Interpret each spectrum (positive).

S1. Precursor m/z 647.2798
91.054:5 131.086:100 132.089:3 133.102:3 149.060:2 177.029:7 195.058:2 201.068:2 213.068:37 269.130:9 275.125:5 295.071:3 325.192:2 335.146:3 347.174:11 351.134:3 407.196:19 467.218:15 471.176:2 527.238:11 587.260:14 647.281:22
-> Precursor loses C2H4O2 to 587.260, C6H12O6 to 467.218. By mass alone: 131.086 C10H11+. No formula scored well. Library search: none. RT 4.9 min.

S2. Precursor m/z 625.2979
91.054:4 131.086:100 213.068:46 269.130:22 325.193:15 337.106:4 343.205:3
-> By mass alone: 131.086 C10H11+. Formula candidates: C33H46NaO10+ 0.27. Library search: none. RT 4.9 min.

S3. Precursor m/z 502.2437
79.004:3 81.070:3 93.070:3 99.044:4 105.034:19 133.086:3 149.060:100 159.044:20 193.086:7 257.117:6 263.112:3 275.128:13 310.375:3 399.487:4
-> Tentative composition C27H36NO8+. RT 5.0 min.
Peak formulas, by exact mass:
  275.128: C16H19O4+
  257.117: C16H17O3+
  193.086: C11H13O3+
  159.044: C10H7O2+
  149.060: C9H9O2+
  105.034: C7H5O+
  99.044: C5H7O2+

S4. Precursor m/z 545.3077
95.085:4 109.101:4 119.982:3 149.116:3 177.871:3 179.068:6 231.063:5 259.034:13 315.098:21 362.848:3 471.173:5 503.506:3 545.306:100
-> By mass alone: 109.101 C8H13+, 95.085 C7H11+. No formula scored well. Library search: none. RT 5.0 min.

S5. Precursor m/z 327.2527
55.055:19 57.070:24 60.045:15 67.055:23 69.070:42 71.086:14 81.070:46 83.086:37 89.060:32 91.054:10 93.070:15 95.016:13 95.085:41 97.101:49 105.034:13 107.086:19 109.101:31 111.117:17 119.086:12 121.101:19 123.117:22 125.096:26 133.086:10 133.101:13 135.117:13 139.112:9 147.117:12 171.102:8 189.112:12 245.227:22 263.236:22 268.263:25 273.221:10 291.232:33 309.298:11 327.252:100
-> Tentative composition C19H35O4+. RT 5.0 min.
Peak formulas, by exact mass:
  327.252: C19H35O4+ (precursor)
  291.232: C19H31O2+ (loss of 2 H2O)
  273.221: C19H29O+ (loss of 3 H2O)
  263.236: C18H31O+ (loss of CH2O2 + H2O)
  245.227: C18H29+ (loss of CH6O4)
  189.112: C9H17O4+
  171.102: C9H15O3+
  147.117: C11H15+
  139.112: C9H15O+
  135.117: C10H15+
  133.101: C10H13+
  125.096: C8H13O+
  123.117: C9H15+
  121.101: C9H13+
  119.086: C9H11+
  111.117: C8H15+
  109.101: C8H13+
  107.086: C8H11+
  105.034: C7H5O+
  97.101: C7H13+
  95.085: C7H11+
  93.070: C7H9+
  91.054: C7H7+
  83.086: C6H11+
  81.070: C6H9+
  71.086: C5H11+
  69.070: C5H9+
  67.055: C5H7+
  57.070: C4H9+
  55.055: C4H7+

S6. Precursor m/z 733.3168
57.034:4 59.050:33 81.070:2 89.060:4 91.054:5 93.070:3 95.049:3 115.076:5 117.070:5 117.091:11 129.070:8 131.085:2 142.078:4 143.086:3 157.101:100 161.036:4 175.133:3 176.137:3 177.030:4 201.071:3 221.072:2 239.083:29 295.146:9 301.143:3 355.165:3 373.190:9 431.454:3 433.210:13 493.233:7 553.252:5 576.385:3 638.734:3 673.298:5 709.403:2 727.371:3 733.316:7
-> By mass alone: 157.101 C12H13+, 129.070 C10H9+, 117.091 C6H13O2+, 59.050 C3H7O+. No formula scored well. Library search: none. RT 5.0 min.

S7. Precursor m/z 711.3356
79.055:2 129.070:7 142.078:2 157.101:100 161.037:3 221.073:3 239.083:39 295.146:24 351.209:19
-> By mass alone: 157.101 C12H13+, 129.070 C10H9+. Formula candidates: C32H56O15P+ 0.29; C37H52NaO12+ 0.18. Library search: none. RT 5.0 min.

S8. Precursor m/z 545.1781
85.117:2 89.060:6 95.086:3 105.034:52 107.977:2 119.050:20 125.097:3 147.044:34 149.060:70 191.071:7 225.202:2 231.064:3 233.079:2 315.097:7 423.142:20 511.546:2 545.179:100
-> By mass alone: 89.060 C4H9O2+. Formula candidates: C27H33N2O6S2+ 0.13. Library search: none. RT 5.0 min.

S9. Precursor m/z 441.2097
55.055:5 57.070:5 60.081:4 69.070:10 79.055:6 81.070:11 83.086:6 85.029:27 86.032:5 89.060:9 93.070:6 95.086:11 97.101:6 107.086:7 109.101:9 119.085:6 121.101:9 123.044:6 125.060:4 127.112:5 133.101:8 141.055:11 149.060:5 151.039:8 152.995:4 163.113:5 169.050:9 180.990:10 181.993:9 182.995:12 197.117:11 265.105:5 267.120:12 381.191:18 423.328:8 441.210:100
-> Likely formula C20H34O9 ([M+Na]+, ion C20H34NaO9+). RT 5.1 min.
Peak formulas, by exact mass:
  441.210: C20H34NaO9+ (precursor)
  381.191: C20H29O7+ (loss of H5NaO2)
  267.120: C12H20NaO5+
  265.105: C12H18NaO5+
  197.117: C11H17O3+
  169.050: C8H9O4+
  163.113: C11H15O+
  151.039: C8H7O3+
  149.060: C9H9O2+
  141.055: C7H9O3+
  133.101: C10H13+
  127.112: C8H15O+
  125.060: C7H9O2+
  123.044: C7H7O2+
  121.101: C9H13+
  119.085: C9H11+
  109.101: C8H13+
  107.086: C8H11+
  97.101: C7H13+
  95.086: C7H11+
  93.070: C7H9+
  89.060: C4H9O2+
  85.029: C4H5O2+
  83.086: C6H11+
  81.070: C6H9+
  79.055: C6H7+
  69.070: C5H9+
  57.070: C4H9+
  55.055: C4H7+

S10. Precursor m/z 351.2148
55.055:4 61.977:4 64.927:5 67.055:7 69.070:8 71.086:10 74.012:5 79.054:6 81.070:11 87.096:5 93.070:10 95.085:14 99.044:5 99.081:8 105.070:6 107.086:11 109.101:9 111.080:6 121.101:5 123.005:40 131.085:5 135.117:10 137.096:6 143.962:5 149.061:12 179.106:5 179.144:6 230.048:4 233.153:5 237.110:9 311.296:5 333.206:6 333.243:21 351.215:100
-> Tentative composition C18H32NaO5+. This spectrum alone may not be enough to confirm it. RT 5.1 min.
Peak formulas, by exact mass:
  351.215: C18H32NaO5+ (precursor)
  237.110: C11H18NaO4+
  233.153: C15H21O2+
  179.144: C12H19O+
  179.106: C11H15O2+
  149.061: C9H9O2+
  137.096: C9H13O+
  135.117: C10H15+
  131.085: C10H11+
  123.005: C4H4NaO3+
  121.101: C9H13+
  111.080: C7H11O+
  109.101: C8H13+
  107.086: C8H11+
  105.070: C8H9+
  99.081: C6H11O+
  99.044: C5H7O2+
  95.085: C7H11+
  93.070: C7H9+
  81.070: C6H9+
  79.054: C6H7+
  71.086: C5H11+
  69.070: C5H9+
  67.055: C5H7+
  55.055: C4H7+

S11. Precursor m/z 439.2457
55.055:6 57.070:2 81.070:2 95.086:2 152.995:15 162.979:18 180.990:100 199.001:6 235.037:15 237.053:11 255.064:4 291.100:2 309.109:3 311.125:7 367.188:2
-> Likely formula C20H39O8P ([M+H]+, ion C20H40O8P+). RT 5.1 min.
Peak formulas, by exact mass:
  311.125: C12H24O7P+
  237.053: C8H14O6P+
  235.037: C8H12O6P+
  199.001: C4H8O7P+
  180.990: C4H6O6P+
  162.979: C4H4O5P+
  152.995: C3H6O5P+
  55.055: C4H7+
Possible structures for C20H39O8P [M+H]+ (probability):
  0.12 CCCCOC(=O)C(CC(=O)OCCCCO)P(=O)(OCCCC)OCCCC (in silico)
  0.03 CCCCOC(=O)C(CC(=O)OCC(O)CC)P(=O)(OCCCC)OCCCC (in silico)
  0.85 none of these

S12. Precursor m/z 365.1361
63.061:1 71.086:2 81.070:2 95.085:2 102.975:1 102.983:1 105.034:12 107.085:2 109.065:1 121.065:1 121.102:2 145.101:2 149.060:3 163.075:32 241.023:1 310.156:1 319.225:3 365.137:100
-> [M+Na]+ of C20H22O5; best candidate, uncertain: Di(propylene glycol) dibenzoate, CC(COCC(C)OC(=O)c1ccccc1)OC(=O)c1ccccc1. RT 5.1 min.
Peak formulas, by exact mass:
  365.137: C20H22NaO5+ (precursor)
  163.075: C10H11O2+
  149.060: C9H9O2+
  145.101: C11H13+
  121.102: C9H13+
  109.065: C7H9O+
  107.085: C8H11+
  105.034: C7H5O+
  95.085: C7H11+
  81.070: C6H9+
  71.086: C5H11+
Possible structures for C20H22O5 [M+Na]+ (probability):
  0.53 Di(propylene glycol) dibenzoate, CC(COCC(C)OC(=O)c1ccccc1)OC(=O)c1ccccc1
  0.07 3-(3-benzoyloxypropoxy)propyl benzoate, O=C(OCCCOCCCOC(=O)c1ccccc1)c1ccccc1
  0.40 none of these

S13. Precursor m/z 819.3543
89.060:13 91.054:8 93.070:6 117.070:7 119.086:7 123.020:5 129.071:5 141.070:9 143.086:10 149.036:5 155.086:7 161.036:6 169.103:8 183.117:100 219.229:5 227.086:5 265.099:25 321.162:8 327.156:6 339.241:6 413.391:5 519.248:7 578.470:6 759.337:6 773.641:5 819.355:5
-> By mass alone: 155.086 C12H11+, 143.086 C11H11+, 141.070 C11H9+, 119.086 C9H11+, 117.070 C9H9+, 93.070 C7H9+, 91.054 C7H7+, 89.060 C4H9O2+. No formula scored well. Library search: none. RT 5.1 min.

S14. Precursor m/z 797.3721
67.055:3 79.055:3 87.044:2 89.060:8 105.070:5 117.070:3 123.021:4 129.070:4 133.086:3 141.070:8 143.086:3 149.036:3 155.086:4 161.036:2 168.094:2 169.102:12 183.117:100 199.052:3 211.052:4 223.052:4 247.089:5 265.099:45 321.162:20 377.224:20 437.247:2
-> By mass alone: 169.102 C13H13+, 141.070 C11H9+, 105.070 C8H9+, 89.060 C4H9O2+. No formula scored well. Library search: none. RT 5.1 min.

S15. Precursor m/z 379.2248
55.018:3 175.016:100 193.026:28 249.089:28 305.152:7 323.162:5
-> Formula candidates: C18H36O6P+ 0.67; C23H32NaO3+ 0.11. The first would be C18H35O6P as [M+H]+. Assuming C18H36O6P+: peaks explained: 323.162 C14H28O6P+, 305.152 C14H26O5P+, 249.089 C10H18O5P+, 193.026 C6H10O5P+, 175.016 C6H8O4P+. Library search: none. RT 5.1 min.

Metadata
Sample origin: Homo sapiens
Mass spectrometer: Q Exactive
Preparation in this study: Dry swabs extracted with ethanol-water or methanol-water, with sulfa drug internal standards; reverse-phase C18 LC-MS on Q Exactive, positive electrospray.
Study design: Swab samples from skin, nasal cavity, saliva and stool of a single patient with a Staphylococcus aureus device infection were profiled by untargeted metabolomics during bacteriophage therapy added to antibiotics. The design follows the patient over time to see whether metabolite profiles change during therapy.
Time: day 6
Material: skin swab
Clinical group: Staphylococcus aureus device infection
Extract: ethanol-water (1:1)
Method: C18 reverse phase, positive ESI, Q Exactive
Treatment: bacteriophage therapy with antibiotics
Project: Bacteriophage
MassIVE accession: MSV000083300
